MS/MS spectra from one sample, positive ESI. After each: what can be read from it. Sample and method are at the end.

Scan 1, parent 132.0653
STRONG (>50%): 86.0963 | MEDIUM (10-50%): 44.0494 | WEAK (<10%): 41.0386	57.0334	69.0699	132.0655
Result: The ion is C5H10NO3+. Some main peaks are unassigned, so the spectrum may be mixed. The spectrum may be mixed. Observed at 8.3 min. CE 50.

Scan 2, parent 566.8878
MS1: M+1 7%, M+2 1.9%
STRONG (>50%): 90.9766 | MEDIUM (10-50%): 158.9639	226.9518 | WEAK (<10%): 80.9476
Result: Reads as inorganic or metal-containing ion. Observed at 8.3 min. CE 50.

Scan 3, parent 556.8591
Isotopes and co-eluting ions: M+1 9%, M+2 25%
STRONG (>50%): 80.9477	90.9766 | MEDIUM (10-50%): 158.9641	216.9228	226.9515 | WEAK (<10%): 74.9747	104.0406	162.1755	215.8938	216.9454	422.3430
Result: Reads as inorganic or metal-containing ion. Observed at 8.3 min. CE 50.

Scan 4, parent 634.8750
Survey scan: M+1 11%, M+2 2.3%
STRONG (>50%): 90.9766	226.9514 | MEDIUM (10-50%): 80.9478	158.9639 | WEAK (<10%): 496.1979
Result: Reads as inorganic or metal-containing ion. Observed at 8.3 min. CE 50.

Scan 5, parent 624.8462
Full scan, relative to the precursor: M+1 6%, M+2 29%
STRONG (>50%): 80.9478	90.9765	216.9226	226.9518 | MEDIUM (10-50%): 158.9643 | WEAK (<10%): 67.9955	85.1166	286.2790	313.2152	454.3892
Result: Reads as inorganic or metal-containing ion. Observed at 8.3 min. CE 50.

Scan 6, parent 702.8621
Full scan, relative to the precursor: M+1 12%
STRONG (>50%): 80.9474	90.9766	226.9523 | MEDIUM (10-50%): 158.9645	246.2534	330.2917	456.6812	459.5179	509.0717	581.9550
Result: Likely salt cluster ion: C10O10F15Na6+. Observed at 8.3 min. CE 50.

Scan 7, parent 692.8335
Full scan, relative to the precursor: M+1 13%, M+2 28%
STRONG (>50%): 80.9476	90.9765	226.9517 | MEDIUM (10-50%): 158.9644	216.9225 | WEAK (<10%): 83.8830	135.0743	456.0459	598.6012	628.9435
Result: Reads as inorganic or metal-containing ion. Observed at 8.3 min. CE 50.

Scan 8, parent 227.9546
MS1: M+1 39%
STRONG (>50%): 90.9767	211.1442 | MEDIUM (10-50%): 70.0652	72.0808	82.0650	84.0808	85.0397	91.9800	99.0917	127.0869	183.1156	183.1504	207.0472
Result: Reads as inorganic or metal-containing ion. A better scan would help confirm this. Observed at 8.3 min. CE 50.

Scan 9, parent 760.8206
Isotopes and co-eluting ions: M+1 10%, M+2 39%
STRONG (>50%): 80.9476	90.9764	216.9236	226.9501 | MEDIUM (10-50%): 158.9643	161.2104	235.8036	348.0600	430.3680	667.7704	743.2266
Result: Likely salt cluster ion: C10H10O20ClNa12+. Observed at 8.3 min. CE 50.

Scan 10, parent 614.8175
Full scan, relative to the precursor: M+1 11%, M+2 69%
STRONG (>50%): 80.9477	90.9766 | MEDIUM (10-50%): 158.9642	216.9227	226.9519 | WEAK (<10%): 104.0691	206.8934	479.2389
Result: Reads as inorganic or metal-containing ion. Observed at 8.3 min. CE 50.

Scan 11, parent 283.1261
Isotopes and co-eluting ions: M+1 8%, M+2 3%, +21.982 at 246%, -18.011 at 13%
STRONG (>50%): 152.0317 [C5H7NNaO3+ loss of C6H13NO2]	170.0425 [C5H9NNaO4+ loss of C6H11NO]	283.1269 [C11H20N2NaO5+ precursor] | MEDIUM (10-50%): 107.0284	164.9208
Result: C11H20N2NaO5+; most likely C11H20N2O5 as [M+Na]+. No structure assigned. Likely class: Carboxylic acids and derivatives. Observed at 8.3 min. CE 50.
Structure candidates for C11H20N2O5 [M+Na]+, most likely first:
  gamma-Glutamylleucine, CC(C)CC(NC(=O)CCC(N)C(=O)O)C(=O)O (0.13)
  gamma-Glu-Ile, CCC(C)C(NC(=O)CCC(N)C(=O)O)C(=O)O (0.04)
  other (0.83)

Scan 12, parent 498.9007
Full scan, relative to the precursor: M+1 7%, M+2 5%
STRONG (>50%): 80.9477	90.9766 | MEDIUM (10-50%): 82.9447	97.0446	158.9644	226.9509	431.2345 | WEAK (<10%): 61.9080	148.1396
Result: Reads as inorganic or metal-containing ion. Observed at 8.4 min. CE 50.

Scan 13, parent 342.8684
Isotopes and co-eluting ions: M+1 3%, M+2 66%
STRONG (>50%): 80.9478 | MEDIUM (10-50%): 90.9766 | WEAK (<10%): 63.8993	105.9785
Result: Likely salt cluster ion: C3H3O6Cl2Na6+. Observed at 8.4 min. CE 50.

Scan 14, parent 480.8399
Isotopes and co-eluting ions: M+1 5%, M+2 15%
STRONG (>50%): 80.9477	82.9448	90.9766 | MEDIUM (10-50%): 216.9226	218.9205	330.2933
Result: Reads as inorganic or metal-containing ion. Observed at 8.4 min. CE 50.

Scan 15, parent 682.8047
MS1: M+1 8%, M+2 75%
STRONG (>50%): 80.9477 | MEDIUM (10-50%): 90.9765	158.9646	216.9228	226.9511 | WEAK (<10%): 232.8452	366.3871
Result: Reads as inorganic or metal-containing ion. Observed at 8.4 min. CE 50.

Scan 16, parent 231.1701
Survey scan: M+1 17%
STRONG (>50%): 72.0806 [C4H10N+ loss of C7H13NO3]	86.0964 [C5H12N+ loss of C6H11NO3] | MEDIUM (10-50%): 55.0543 [C4H7+ loss of C7H16N2O3] | WEAK (<10%): 66.8849	69.0698 [C5H9+ loss of C6H14N2O3]	84.0807	85.0396 [C3H5N2O+ loss of C8H18O2]	85.0838	87.9235	169.0964 [C8H13N2O2+ loss of C3H10O]	170.1007	181.1847	196.1155	214.1265
Result: Tentatively ValylIsoleucine, CCC(C)C(NC(=O)C(N)C(C)C)C(=O)O or a related isomer (C11H22N2O3, [M+H]+). Likely class: Carboxylic acids and derivatives. Observed at 8.4 min. CE 50.

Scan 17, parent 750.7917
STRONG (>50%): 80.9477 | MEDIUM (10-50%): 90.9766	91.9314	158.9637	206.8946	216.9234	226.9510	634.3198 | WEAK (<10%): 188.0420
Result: Likely salt cluster ion: C9H9O18Cl2Na12+. Observed at 8.4 min. CE 50.

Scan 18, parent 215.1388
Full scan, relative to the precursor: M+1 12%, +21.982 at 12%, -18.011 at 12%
STRONG (>50%): 70.0650 [C4H8N+ loss of C6H11NO3] | WEAK (<10%): 72.0808
Result: [M+H]+ of C10H18N2O3; probably H-Pro-Val-OH, CC(C)C(NC(=O)C1CCCN1)C(=O)O or a near isomer. Likely class: Carboxylic acids and derivatives. Observed at 8.4 min. CE 50.
Structure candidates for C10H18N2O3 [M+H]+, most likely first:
  H-Pro-Val-OH, CC(C)C(NC(=O)C1CCCN1)C(=O)O (0.78)
  other (0.22)

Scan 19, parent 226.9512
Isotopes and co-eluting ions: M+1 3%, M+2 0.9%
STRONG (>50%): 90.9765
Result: Reads as inorganic or metal-containing ion. Observed at 8.4 min. CE 50.

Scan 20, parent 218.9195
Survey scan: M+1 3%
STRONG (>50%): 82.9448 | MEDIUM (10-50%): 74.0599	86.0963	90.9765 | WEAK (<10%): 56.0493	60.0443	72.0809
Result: No annotation. Observed at 8.4 min. CE 50.

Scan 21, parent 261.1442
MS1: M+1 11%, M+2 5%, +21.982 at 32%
STRONG (>50%): 86.0963 [C5H12N+ loss of C6H9NO5] | MEDIUM (10-50%): 148.0604 [C5H10NO4+ loss of C6H11NO] | WEAK (<10%): 84.0442 [C4H6NO+ loss of C7H15NO4]	102.0548 [C4H8NO2+ loss of C7H13NO3]	130.0496 [C5H8NO3+ loss of C6H13NO2]
Result: [M+H]+ of C11H20N2O5; probably Leu-Glu, CC(C)CC(N)C(=O)NC(CCC(=O)O)C(=O)O or a near isomer. Likely class: Carboxylic acids and derivatives. Observed at 8.4 min. CE 50.
Structure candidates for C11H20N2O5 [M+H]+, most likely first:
  Leu-Glu, CC(C)CC(N)C(=O)NC(CCC(=O)O)C(=O)O (0.88)
  other (0.12)

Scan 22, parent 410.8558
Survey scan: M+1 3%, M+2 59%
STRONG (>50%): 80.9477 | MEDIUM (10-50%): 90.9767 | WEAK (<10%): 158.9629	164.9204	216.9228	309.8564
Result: Reads as inorganic or metal-containing ion. Observed at 8.4 min. CE 50.

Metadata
Organism: Escherichia coli
MS platform: Thermo Orbitrap Exploris 240
Sample metadata: time: 4 h; material: culture supernatant; dose: 4x MIC; strain: clinical isolate
Data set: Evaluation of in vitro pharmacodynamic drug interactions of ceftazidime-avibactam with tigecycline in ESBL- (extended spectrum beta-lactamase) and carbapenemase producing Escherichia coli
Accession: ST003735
